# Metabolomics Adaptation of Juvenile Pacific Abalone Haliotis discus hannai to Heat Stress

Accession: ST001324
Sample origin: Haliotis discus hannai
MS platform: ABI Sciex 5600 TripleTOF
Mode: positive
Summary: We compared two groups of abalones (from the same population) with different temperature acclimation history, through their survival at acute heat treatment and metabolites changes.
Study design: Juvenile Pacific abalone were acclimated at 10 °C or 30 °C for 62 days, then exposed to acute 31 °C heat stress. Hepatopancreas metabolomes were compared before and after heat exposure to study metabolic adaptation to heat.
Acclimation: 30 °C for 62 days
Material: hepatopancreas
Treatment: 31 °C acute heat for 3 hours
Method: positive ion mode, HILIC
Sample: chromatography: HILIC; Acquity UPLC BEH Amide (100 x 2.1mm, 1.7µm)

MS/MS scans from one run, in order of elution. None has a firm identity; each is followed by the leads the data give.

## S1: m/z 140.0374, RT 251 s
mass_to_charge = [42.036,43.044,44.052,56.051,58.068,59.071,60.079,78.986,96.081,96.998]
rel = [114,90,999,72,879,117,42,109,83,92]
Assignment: The ion is C3H10NO3S+. Much of the strong signal is not assigned to this ion.

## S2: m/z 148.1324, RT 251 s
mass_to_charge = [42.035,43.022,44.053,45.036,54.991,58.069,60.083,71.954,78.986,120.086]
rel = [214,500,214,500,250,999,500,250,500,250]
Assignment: Ion formula probably C7H18NO2+. Much of the strong signal is not assigned to this ion.

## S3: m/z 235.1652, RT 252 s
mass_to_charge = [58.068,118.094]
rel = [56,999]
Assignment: Ion formula probably C10H23N2O4+. Another ion of the same compound would help confirm this.

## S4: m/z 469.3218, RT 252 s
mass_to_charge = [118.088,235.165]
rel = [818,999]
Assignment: Ion formula probably C20H45N4O8+.

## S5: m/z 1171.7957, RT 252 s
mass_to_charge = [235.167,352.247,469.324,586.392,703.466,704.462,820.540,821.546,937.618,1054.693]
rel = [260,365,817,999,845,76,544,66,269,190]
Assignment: Reads as multiply charged ion. Another ion of the same compound would help confirm this.

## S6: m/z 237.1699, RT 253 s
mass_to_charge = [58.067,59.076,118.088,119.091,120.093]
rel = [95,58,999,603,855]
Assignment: Possibly a dimer of the ion at 119.091. Low-mass fragments fit 58.067 C3H8N+. No confident formula. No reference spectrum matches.

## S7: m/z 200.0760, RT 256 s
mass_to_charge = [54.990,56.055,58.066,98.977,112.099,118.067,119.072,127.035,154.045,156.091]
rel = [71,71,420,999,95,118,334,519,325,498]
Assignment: Low-mass fragments fit 58.066 C3H8N+. No confident formula. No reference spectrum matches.

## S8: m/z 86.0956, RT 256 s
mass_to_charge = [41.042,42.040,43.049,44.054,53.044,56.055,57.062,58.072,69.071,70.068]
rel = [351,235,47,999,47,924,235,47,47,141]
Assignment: Ion formula probably C5H12N+. A better scan would help confirm this. Much of the strong signal is not assigned to this ion.

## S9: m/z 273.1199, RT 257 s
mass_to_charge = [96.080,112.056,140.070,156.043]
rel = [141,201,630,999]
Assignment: Ion formula probably C13H18N2NaO3+.

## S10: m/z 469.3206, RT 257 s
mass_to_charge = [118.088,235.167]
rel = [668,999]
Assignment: Ion formula probably C20H45N4O8+.

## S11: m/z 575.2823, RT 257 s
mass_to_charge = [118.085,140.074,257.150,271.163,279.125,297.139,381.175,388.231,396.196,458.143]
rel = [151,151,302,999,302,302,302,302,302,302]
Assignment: No confident formula. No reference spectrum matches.

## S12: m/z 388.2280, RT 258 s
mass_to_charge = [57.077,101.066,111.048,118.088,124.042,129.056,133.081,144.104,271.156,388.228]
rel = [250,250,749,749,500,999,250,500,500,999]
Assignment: Low-mass fragments fit 118.088 C5H12NO2+. No confident formula. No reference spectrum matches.

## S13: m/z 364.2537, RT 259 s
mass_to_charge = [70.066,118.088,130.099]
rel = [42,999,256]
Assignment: Low-mass fragments fit 118.088 C5H12NO2+. Candidate ion formulas, none certain: C18H38NO4S+, score 0.08. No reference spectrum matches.

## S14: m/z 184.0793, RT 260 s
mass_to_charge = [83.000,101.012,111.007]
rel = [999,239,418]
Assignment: Candidate ion formulas, none certain: C5H14NO6+, score 0.15. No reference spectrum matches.

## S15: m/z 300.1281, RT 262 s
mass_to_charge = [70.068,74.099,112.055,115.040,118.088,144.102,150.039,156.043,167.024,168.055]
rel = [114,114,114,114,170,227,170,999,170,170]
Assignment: Low-mass fragments fit 118.088 C5H12NO2+. No confident formula. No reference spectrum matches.

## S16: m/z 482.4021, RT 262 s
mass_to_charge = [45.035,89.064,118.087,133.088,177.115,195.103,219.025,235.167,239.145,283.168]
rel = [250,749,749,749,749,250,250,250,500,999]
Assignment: Low-mass fragments fit 118.087 C5H12NO2+, 45.035 C2H5O+. No confident formula. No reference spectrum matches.

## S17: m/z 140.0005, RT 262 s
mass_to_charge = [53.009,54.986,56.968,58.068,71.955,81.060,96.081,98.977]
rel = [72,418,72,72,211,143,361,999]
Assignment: Reads as inorganic or metal-containing ion.

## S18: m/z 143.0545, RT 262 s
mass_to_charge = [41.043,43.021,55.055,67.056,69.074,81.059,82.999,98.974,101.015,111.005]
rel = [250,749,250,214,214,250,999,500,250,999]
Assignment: Low-mass fragments fit 55.055 C4H7+. No confident formula. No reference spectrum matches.

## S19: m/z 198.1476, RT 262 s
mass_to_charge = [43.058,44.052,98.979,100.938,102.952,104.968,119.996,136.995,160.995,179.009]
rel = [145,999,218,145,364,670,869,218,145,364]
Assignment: Ion formula probably C11H20NO2+. A better scan would help confirm this. Much of the strong signal is not assigned to this ion.

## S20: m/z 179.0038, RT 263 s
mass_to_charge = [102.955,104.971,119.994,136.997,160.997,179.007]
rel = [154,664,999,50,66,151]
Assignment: Reads as inorganic or metal-containing ion.

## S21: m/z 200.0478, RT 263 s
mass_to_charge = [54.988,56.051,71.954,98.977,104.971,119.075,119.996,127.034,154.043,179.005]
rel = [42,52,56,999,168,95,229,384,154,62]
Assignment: Mass differences fit CH2O2 to 154.043. Low-mass fragments fit 56.051 C3H6N+. Candidate ion formulas, none certain: C7H10N3O2S+, score 0.50. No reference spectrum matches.

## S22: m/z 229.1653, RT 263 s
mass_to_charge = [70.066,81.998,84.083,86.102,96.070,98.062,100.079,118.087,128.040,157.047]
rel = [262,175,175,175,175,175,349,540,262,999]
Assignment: Low-mass fragments fit 118.087 C5H12NO2+, 70.066 C4H8N+. No confident formula. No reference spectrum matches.

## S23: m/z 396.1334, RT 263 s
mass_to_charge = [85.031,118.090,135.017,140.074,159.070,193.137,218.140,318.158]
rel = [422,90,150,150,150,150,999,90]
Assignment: No confident formula. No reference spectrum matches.

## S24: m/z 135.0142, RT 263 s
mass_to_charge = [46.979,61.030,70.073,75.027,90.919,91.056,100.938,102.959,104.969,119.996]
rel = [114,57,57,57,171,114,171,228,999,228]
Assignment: Reads as inorganic or metal-containing ion.

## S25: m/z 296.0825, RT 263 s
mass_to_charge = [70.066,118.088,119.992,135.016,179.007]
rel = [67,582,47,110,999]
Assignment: Low-mass fragments fit 118.088 C5H12NO2+, 70.066 C4H8N+. No confident formula. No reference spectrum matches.

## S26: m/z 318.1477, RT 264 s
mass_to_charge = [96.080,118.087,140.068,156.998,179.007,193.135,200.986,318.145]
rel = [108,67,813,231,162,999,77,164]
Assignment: Low-mass fragments fit 118.087 C5H12NO2+. Candidate ion formulas, none certain: C13H24N3O4S+, score 0.10. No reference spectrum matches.

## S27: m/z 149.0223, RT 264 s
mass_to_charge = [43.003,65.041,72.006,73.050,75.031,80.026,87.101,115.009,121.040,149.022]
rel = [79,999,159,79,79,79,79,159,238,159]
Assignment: The ion is C8H5O3+. Much of the strong signal is not assigned to this ion.

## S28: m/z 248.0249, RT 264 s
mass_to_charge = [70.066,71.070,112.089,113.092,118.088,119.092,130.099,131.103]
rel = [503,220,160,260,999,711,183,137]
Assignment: Low-mass fragments fit 70.066 C4H8N+. No confident formula. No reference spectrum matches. The spectrum may be mixed.

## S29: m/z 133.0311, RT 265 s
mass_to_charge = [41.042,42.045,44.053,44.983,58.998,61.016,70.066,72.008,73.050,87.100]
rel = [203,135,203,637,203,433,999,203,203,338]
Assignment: Low-mass fragments fit 70.066 C4H8N+. No confident formula. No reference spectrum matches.

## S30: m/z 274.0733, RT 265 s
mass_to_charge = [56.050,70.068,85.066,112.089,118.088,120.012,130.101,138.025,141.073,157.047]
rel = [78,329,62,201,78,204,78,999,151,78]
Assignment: Low-mass fragments fit 118.088 C5H12NO2+, 56.050 C3H6N+. No confident formula. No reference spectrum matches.

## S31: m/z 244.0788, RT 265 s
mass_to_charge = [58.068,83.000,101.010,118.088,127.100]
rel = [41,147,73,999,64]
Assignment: Low-mass fragments fit 118.088 C5H12NO2+. Candidate ion formulas, none certain: C8H15NNaO6+, score 0.24. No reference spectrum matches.

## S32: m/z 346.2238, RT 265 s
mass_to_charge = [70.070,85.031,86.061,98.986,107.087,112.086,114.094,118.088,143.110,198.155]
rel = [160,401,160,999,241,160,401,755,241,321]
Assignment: Ion formula probably C17H32NO6+. This spectrum alone may not be enough to confirm it. Much of the strong signal is not assigned to this ion.

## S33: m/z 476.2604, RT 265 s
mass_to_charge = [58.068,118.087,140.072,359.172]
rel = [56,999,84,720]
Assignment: Low-mass fragments fit 118.087 C5H12NO2+. Candidate ion formulas, none certain: C21H38N3O9+, score 0.10. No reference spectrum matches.

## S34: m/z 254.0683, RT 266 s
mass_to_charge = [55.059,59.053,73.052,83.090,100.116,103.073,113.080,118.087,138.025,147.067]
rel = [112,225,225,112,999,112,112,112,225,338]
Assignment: Low-mass fragments fit 118.087 C5H12NO2+. No confident formula. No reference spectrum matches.
